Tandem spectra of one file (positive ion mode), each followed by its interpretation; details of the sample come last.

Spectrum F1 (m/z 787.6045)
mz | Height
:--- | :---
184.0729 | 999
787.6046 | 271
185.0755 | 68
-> Composition C44H85NO8P+; not identified further. Likely class: Glycerophospholipids. What was isolated is the M+1 isotope of that ion. Estimated probability 0.94. RT = 5.2 min

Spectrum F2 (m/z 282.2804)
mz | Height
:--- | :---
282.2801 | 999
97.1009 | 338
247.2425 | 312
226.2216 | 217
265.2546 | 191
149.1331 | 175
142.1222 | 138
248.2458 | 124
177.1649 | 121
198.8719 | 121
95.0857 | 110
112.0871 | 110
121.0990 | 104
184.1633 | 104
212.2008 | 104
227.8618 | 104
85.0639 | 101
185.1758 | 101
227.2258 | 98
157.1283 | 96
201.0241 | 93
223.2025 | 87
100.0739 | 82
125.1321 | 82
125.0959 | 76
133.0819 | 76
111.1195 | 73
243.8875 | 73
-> A weak lead: FA 18:1 amide, C18H35NO, [M+H]+. Estimated probability 0.56. RT = 5.2 min.
Peak assignments: 282.2801 C18H36NO+ precursor; 247.2425 C18H31+; 223.2025 C15H27O+; 212.2008 C13H26NO+; 149.1331 C11H17+; 142.1222 C8H16NO+; 125.1321 C9H17+; 125.0959 C8H13O+; 121.0990 C9H13+; 100.0739 C5H10NO+; 97.1009 C7H13+; 95.0857 C7H11+; 85.0639 C5H9O+

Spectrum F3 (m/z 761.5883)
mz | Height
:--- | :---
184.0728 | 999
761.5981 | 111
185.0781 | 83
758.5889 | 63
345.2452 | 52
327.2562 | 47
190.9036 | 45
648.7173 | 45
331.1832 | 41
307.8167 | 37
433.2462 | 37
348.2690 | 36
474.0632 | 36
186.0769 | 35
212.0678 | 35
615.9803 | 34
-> A weak lead: PC 34:1, C42H82NO8P, [M+H]+. What was isolated is the M+1 isotope of that ion. Estimated probability 0.55. RT = 5.2 min

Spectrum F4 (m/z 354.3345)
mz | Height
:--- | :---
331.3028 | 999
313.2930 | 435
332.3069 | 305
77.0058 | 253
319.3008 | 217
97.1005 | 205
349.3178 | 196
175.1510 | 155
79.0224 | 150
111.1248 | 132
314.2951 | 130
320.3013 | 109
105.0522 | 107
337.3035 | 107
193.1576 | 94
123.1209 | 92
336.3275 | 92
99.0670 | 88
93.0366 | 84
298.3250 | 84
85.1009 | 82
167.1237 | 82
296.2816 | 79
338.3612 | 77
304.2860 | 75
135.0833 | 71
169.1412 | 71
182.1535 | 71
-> Composition C22H44NO2+; not identified further. A better scan would help confirm this. Much of the strong signal is not assigned to this ion. RT = 5.3 min

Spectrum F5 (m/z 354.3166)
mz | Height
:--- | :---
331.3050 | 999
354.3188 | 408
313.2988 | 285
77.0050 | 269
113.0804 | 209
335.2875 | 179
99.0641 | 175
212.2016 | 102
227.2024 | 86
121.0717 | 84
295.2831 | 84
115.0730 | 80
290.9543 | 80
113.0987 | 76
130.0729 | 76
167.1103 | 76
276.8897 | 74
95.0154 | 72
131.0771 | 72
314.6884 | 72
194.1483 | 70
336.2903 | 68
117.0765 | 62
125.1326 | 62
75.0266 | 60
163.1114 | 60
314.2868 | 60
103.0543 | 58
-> Fragments with one fitting formula: 125.1326 C9H17+, 113.0804 C4H9N4+, 103.0543 C8H7+. RT = 5.3 min

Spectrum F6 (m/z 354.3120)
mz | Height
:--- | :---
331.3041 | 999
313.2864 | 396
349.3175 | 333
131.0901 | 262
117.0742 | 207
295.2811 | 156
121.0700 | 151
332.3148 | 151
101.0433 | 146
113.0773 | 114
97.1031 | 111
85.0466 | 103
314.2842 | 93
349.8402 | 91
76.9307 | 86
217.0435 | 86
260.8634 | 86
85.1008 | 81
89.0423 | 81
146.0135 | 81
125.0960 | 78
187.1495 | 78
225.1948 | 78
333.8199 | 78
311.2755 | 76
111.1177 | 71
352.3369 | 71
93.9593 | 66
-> Fragments with one fitting formula: 111.1177 C8H15+, 85.1008 C6H13+. RT = 5.4 min

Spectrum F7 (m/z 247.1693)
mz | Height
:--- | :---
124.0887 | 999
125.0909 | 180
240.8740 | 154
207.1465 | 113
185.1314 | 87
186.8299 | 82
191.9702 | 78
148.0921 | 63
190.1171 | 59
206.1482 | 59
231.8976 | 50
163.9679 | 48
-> Tentative composition C16H23O2+. A better scan would help confirm this. Estimated probability 0.82. RT = 5.4 min.
Peak assignments: 185.1314 C14H17+

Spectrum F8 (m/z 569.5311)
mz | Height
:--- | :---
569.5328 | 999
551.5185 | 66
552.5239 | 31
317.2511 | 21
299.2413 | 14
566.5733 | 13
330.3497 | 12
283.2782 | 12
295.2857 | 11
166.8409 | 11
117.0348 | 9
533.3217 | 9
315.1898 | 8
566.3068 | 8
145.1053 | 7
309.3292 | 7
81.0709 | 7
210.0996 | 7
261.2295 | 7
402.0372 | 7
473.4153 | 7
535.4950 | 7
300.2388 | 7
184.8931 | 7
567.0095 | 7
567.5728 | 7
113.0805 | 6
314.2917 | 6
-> Neutral losses: H2O to 551.5185. Fragments with one fitting formula: 81.0709 C6H9+. Tentative formulas, best first: C36H73O2S+, score 0.17. RT = 5.4 min

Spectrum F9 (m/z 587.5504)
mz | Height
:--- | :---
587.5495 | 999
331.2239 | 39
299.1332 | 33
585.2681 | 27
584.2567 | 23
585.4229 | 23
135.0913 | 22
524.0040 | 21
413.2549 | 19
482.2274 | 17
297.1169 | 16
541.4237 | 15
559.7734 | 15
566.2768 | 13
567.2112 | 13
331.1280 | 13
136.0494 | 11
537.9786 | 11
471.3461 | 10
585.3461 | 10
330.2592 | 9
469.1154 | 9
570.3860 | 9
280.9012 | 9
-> Composition C36H72N2NaO2+; not identified further. Another ion of the same compound would help confirm this. RT = 5.4 min

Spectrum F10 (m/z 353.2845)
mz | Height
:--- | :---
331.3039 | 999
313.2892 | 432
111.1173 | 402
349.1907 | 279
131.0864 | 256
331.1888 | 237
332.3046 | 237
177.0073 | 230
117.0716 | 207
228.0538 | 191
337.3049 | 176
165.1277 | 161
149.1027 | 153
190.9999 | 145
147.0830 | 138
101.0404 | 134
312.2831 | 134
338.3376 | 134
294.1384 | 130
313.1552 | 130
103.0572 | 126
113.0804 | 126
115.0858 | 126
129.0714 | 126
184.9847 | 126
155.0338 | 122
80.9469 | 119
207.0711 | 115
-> Fragments with one fitting formula: 115.0858 C5H11N2O+, 113.0804 C4H9N4+, 111.1173 C8H15+. RT = 5.4 min

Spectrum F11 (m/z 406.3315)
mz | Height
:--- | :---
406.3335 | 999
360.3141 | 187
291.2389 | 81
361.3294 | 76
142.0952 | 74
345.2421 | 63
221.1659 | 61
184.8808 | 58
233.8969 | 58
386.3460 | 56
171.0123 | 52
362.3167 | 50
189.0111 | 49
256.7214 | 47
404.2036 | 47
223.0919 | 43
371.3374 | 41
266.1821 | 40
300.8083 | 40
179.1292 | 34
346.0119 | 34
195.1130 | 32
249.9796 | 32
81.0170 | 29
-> Tentative composition C25H44NO3+. A better scan would help confirm this. RT = 5.5 min

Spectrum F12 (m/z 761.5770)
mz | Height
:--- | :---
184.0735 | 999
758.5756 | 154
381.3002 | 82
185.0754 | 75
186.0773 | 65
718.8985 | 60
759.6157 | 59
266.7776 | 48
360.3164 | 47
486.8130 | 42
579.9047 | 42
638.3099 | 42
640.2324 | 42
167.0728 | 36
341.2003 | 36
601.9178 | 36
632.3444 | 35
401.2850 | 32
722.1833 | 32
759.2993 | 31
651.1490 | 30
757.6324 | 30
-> C41H82N2O8P+; most likely C41H78NO8P as [M+NH4]+. No structure assigned. Estimated probability 0.75. RT = 5.5 min

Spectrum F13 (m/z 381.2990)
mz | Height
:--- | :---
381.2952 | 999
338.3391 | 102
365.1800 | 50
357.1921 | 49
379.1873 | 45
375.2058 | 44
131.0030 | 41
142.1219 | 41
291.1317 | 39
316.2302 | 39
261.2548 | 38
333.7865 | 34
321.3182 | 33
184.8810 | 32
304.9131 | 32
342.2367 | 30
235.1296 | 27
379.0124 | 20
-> Composition C21H42NaO4+; not identified further. Another ion of the same compound would help confirm this. RT = 5.5 min

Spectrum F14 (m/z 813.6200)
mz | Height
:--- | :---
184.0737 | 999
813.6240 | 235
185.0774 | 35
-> Probably PC 38:3, C46H86NO8P, as [M+H]+. What was isolated is the M+1 isotope of that ion. Estimated probability 0.75. RT = 5.6 min

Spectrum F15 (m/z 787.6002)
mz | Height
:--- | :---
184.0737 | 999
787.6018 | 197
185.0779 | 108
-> Tentative composition C44H85NO8P+. Likely class: Glycerophospholipids. What was isolated is the M+1 isotope of that ion. Estimated probability 0.88. RT = 5.6 min

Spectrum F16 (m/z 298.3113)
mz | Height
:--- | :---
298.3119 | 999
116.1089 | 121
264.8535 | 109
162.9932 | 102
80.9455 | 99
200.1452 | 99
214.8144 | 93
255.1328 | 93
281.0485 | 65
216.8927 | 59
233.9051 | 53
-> Tentative composition C19H40NO+. A better scan would help confirm this. RT = 5.6 min

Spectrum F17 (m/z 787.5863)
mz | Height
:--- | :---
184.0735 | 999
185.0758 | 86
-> Tentative composition C43H84N2O8P+. A better scan would help confirm this. Estimated probability 0.57. RT = 5.6 min

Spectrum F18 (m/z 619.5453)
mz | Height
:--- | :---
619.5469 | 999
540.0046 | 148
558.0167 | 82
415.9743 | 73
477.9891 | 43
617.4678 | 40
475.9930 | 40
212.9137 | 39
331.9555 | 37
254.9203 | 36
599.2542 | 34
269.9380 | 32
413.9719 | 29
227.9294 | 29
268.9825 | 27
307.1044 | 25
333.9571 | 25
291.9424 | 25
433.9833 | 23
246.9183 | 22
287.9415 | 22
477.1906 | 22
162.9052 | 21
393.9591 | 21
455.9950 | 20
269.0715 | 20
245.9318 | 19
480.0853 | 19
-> Reads as inorganic or metal-containing ion. A better scan would help confirm this. Estimated probability 0.78. RT = 5.8 min

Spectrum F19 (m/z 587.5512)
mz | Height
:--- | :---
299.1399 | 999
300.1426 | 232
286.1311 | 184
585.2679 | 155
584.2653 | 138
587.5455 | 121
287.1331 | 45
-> Tentative composition C36H72N2NaO2+. Another ion of the same compound would help confirm this. RT = 5.8 min

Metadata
Source: Homo sapiens
Mass spectrometer: maXis
Study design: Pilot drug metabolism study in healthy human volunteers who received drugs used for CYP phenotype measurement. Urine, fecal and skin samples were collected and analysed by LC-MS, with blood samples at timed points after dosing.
Study: DrugMetabolism
Repository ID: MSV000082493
